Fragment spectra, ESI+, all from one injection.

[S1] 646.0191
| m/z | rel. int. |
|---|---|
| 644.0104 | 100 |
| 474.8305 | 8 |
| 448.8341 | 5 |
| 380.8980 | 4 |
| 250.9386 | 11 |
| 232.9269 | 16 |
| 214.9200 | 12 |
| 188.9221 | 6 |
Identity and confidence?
Reads as inorganic or metal-containing ion. Retention time: 0.2 min.

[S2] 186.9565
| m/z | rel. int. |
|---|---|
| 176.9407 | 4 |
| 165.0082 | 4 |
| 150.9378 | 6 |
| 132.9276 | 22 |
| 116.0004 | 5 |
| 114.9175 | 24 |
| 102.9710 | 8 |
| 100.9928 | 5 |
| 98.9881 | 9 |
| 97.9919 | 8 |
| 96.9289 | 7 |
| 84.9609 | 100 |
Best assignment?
Reads as inorganic or metal-containing ion. Retention time: 0.2 min.

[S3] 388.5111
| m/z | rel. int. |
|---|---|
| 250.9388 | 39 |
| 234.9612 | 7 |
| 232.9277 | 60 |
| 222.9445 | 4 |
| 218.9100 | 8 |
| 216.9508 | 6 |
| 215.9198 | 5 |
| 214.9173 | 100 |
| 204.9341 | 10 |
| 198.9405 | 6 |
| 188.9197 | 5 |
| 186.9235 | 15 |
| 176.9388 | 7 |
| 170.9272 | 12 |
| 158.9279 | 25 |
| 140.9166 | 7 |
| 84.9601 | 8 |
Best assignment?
Reads as inorganic or metal-containing ion. Retention time: 0.2 min.

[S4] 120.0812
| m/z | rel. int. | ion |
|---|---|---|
| 120.0821 | 14 | C8H10N+ precursor |
| 118.0664 | 13 |  |
| 105.0448 | 11 |  |
| 104.0570 | 10 |  |
| 103.0549 | 100 | C8H7+ |
| 102.0463 | 7 |  |
| 95.0500 | 16 |  |
| 92.0589 | 6 |  |
| 91.0551 | 40 | C7H7+ |
| 77.0400 | 43 |  |
Best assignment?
The ion is C8H10N+. A better scan would help confirm this. Retention time: 0.5 min.

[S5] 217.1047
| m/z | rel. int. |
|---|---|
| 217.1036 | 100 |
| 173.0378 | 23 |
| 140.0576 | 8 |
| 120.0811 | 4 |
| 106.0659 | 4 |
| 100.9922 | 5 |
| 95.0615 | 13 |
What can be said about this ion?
Fragments with one fitting formula: 120.0811 C8H10N+. Possible markers: 120.0811 (phenylalanine immonium). Retention time: 0.6 min.

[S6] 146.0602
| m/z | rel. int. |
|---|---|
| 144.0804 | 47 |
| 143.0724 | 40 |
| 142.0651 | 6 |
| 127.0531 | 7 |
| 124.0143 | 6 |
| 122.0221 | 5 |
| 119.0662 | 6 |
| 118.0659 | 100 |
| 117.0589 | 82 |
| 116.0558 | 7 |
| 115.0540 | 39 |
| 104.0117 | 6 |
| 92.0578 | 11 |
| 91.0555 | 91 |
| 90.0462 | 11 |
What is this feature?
The ion is C9H8NO+. A better scan would help confirm this. Retention time: 0.9 min.

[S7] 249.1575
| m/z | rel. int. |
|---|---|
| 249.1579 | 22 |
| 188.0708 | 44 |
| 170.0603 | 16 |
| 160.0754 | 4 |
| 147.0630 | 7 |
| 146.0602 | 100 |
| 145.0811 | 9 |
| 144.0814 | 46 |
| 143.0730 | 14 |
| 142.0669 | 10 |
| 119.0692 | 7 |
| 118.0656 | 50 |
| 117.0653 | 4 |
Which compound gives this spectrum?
The ion is C12H22N2NaO2+. This ion alone may not settle the call. Some main peaks are unassigned, so the spectrum may be mixed. Retention time: 1.4 min.

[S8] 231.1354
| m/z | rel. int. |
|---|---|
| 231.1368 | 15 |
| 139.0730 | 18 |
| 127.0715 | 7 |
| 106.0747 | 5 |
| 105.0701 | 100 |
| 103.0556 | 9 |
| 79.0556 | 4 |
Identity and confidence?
Tentatively 2-N-[(2-methylphenyl)methyl]-1,3,5-triazine-2,4,6-triamine, Cc1ccccc1CNc1nc(N)nc(N)n1 (C11H14N6, [M+H]+). Likely class: Benzene and substituted derivatives. Retention time: 3.4 min.
Possible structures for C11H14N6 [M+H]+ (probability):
  2-N-[(2-methylphenyl)methyl]-1,3,5-triazine-2,4,6-triamine, Cc1ccccc1CNc1nc(N)nc(N)n1 0.50
  2-N-[(4-methylphenyl)methyl]-1,3,5-triazine-2,4,6-triamine, Cc1ccc(CNc2nc(N)nc(N)n2)cc1 0.04
  something else 0.46

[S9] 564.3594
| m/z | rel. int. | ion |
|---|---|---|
| 265.1670 | 9 |  |
| 177.1122 | 70 | C8H17O4+ (*CCOCCOCCOCCO) |
| 134.0898 | 21 |  |
| 133.0865 | 100 | C6H13O3+ (*CCOCCOCCO) |
| 89.0606 | 58 | C4H9O2+ (*CCOCCO) |
What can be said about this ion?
Likely dodecaethylene glycol, OCCOCCOCCOCCOCCOCCOCCOCCOCCOCCOCCOCCO (C24H50O13, [M+NH4]+). Retention time: 3.8 min.
Possible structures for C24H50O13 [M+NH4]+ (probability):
  dodecaethylene glycol, OCCOCCOCCOCCOCCOCCOCCOCCOCCOCCOCCOCCO 0.77
  COC(COCCOCCOCCOCCOCCOCCOCCOCCOCCOCCO)OC 0.11
  OCCOCCOCCOCCOCCOCCCCOCCOCCOCCOCCOCCOO 0.06
  something else 0.06

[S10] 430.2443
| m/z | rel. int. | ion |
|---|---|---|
| 430.2425 | 7 | C21H36NO8+ precursor |
| 242.1363 | 6 |  |
| 217.1264 | 16 |  |
| 216.1230 | 100 | C10H18NO4+ |
| 159.0652 | 39 | C7H11O4+ (*CCOC(=O)CCC(=O)OC) |
| 123.1166 | 22 | C9H15+ |
| 115.0396 | 12 | C5H7O3+ (*C(=O)CCC(=O)OC) |
| 102.0919 | 5 | C5H12NO+ |
| 99.0445 | 10 | C5H7O2+ |
Which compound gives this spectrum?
Likely COC(=O)CCC(=O)OCCN1C(C)(C)CC(OC(=O)CCC(=O)OC)CC1(C)C (C21H35NO8, [M+H]+). Retention time: 3.9 min.
Possible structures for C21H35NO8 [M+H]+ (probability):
  COC(=O)CCC(=O)OCCN1C(C)(C)CC(OC(=O)CCC(=O)OC)CC1(C)C 0.78
  something else 0.22

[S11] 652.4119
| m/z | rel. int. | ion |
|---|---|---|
| 636.3934 | 25 |  |
| 177.1121 | 100 | C8H17O4+ (*CCOCCOCCOCCO) |
| 133.0856 | 66 | C6H13O3+ (*CCOCCOCCO) |
| 89.0601 | 27 | C4H9O2+ (*CCOCCO) |
What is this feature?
Likely HO-PEG14-OH, OCCOCCOCCOCCOCCOCCOCCOCCOCCOCCOCCOCCOCCOCCO (C28H58O15, [M+NH4]+). Retention time: 4.0 min.
Possible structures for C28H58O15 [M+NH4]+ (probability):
  HO-PEG14-OH, OCCOCCOCCOCCOCCOCCOCCOCCOCCOCCOCCOCCOCCOCCO 0.77
  CCOC(O)COCCOCCOCCOCCOCCOCCOCCOCCOCCOCCOCCOCCO 0.05
  something else 0.18

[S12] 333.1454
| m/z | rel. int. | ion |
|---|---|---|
| 331.2098 | 7 |  |
| 284.1072 | 6 |  |
| 283.1065 | 33 |  |
| 256.1132 | 6 |  |
| 255.1131 | 18 | C15H15N2O2+ |
| 242.0999 | 17 |  |
| 241.0967 | 100 | C14H13N2O2+ |
| 240.0893 | 21 | C14H12N2O2+• |
| 229.1014 | 7 |  |
| 227.1183 | 8 | C14H15N2O+ |
| 227.0759 | 6 |  |
| 226.0751 | 33 | C13H10N2O2+• |
| 225.0652 | 5 |  |
| 213.1014 | 17 |  |
| 212.0946 | 7 |  |
| 205.0963 | 4 |  |
| 198.0810 | 8 |  |
What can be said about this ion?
Ion C17H21N2O5+, likely [M+H]+ of C17H20N2O5; structure open. A better scan would help confirm this. Retention time: 4.4 min.

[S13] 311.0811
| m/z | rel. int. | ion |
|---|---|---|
| 311.0809 | 16 | C12H15N4O4S+ precursor |
| 245.1033 | 11 | C12H13N4O2+ |
| 230.0799 | 5 |  |
| 218.0232 | 9 | C6H8N3O4S+ (*S(=O)(=O)Nc1cc(OC)nc(OC)n1) |
| 173.0583 | 9 |  |
| 157.0799 | 7 |  |
| 156.0770 | 100 | C6H10N3O2+ (*Nc1cc(OC)nc(OC)n1) |
| 156.0116 | 39 | C6H6NO2S+ (*S(=O)(=O)c1ccc(N)cc1) |
| 155.0686 | 7 |  |
| 154.0612 | 10 | C6H8N3O2+ (*Nc1cc(OC)nc(OC)n1) |
| 141.0535 | 5 |  |
| 127.0504 | 4 | C5H7N2O2+ |
| 108.0450 | 42 | C6H6NO+ |
| 92.0502 | 21 | C6H6N+ (*c1ccc(N)cc1) |
Annotation?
Likely Sulfadimethoxine, COc1cc(NS(=O)(=O)c2ccc(N)cc2)nc(OC)n1 (C12H14N4O4S, [M+H]+). Retention time: 4.4 min.
Possible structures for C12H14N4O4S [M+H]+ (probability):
  Sulfadimethoxine, COc1cc(NS(=O)(=O)c2ccc(N)cc2)nc(OC)n1 0.79
  sulphamoprine, COc1cc(OC)nc(NS(=O)(=O)c2ccc(N)cc2)n1 0.09
  Sulfadoxine, COc1ncnc(NS(=O)(=O)c2ccc(N)cc2)c1OC 0.05
  something else 0.07

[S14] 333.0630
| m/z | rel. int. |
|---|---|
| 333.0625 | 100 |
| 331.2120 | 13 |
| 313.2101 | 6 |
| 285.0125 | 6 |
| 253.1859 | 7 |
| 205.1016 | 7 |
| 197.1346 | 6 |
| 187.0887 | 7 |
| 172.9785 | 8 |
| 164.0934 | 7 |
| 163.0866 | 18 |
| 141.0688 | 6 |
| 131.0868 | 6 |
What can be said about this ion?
The ion is C12H14N4NaO4S+. This ion alone may not settle the call. Retention time: 4.4 min.

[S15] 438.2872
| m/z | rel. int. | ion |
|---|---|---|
| 438.2844 | 100 | C24H40NO6+ precursor |
| 436.2716 | 5 |  |
| 420.2723 | 7 |  |
| 418.2553 | 6 |  |
| 292.2353 | 6 |  |
| 275.2224 | 17 |  |
| 274.2179 | 79 | C18H28NO+ |
| 272.1973 | 5 |  |
| 246.2276 | 5 |  |
| 219.0970 | 5 |  |
| 218.0974 | 4 | C16H12N+ |
Identity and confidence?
Best ion formula, uncertain: C24H40NO6+. Retention time: 4.6 min.

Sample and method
Sample origin: Homo sapiens
Mass spectrometer: maXis
Preparation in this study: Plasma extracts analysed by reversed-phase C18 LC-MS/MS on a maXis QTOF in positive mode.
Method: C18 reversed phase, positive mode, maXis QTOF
Material: blood plasma
Dataset: ONR - Human-Plasma - QTOF
Tags: human, plasma
Accession: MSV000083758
